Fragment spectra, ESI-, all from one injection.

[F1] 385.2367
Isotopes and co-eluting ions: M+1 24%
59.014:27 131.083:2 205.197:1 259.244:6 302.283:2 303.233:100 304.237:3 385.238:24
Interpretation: No annotation. Elutes at 14.6 min. Collision energy 40.

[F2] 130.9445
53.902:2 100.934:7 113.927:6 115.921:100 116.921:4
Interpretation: Reads as inorganic or metal-containing ion. (p = 0.80). Elutes at 14.6 min. Collision energy 40.

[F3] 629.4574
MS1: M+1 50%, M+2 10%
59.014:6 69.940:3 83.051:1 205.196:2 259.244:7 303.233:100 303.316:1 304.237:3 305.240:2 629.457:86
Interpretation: Ion formula probably C40H62NaO4-. Another ion of the same compound would help confirm this. (p = 0.78). Elutes at 14.6 min. Collision energy 40.
Assigned peaks: 59.014: C2H3O2-; 259.244: C19H31-; 303.233: C20H31O2-; 629.457: C40H62NaO4- precursor

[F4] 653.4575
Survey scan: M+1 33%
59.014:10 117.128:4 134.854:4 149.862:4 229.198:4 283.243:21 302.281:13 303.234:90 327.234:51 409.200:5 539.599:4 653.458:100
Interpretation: Ion formula probably C42H62NaO4-. Another ion of the same compound would help confirm this. (p = 0.69). Elutes at 14.6 min. Collision energy 40.
Assigned peaks: 59.014: C2H3O2-; 229.198: C17H25-; 283.243: C21H31-; 303.234: C20H31O2-; 327.234: C22H31O2-; 653.458: C42H62NaO4- precursor

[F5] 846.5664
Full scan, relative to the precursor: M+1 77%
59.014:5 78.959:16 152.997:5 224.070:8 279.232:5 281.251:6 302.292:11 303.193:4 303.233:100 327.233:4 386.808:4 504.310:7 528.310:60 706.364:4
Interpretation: Likely the lipid PC 40:7;O (C48H82NO9P, [M-H]-). (p = 0.76). Elutes at 14.6 min. Collision energy 40.
Assigned peaks: 59.014: C2H3O2-; 78.959: O3P-; 152.997: C3H6O5P-; 224.070: C7H15NO5P-; 303.233: C20H31O2-; 504.310: C25H47NO7P-; 528.310: C27H47NO7P-

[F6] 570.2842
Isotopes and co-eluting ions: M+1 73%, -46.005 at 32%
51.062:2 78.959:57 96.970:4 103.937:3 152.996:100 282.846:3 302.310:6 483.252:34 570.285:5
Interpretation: Not annotated. Elutes at 14.6 min. Collision energy 40.

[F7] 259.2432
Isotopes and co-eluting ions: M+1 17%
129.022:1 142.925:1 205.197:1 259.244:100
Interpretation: Composition C19H31-; not identified further. Possibly formed in the source. Elutes at 14.6 min. Collision energy 40.

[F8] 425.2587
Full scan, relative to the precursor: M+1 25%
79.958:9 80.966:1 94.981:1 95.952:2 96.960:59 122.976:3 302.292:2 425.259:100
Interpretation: Tentatively 2-[2-(2-tetradecoxyethoxy)ethoxy]ethyl hydrogen sulfate, CCCCCCCCCCCCCCOCCOCCOCCOS(=O)(=O)O or a related isomer (C20H42O7S, [M-H]-). Likely class: Organic sulfuric acids and derivatives. (p = 0.51). Elutes at 14.6 min. Collision energy 40.
Assigned peaks: 96.960: HO4S-; 122.976: C2H3O4S-; 425.259: C20H41O7S- precursor
Possible structures for C20H42O7S [M-H]- (probability): 2-[2-(2-tetradecoxyethoxy)ethoxy]ethyl hydrogen sulfate, CCCCCCCCCCCCCCOCCOCCOCCOS(=O)(=O)O 51%; other 49%

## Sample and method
Source: Mus musculus
Mass spectrometer: Thermo Q Exactive HF hybrid Orbitrap
Preparation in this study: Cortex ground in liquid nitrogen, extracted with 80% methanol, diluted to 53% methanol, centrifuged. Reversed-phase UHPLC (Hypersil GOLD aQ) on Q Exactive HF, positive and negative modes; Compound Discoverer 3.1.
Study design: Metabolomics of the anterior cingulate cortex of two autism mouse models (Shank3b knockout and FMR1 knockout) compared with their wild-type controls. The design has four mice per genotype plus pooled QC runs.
This injection: genotype: Shank3b knockout; material: anterior cingulate cortex; sample source: Anterior Cingulate Cortex; chromatography: Reversed phase; Thermo Hypersil GOLD aQ (100 x 2.1mm,1.9um)
Title: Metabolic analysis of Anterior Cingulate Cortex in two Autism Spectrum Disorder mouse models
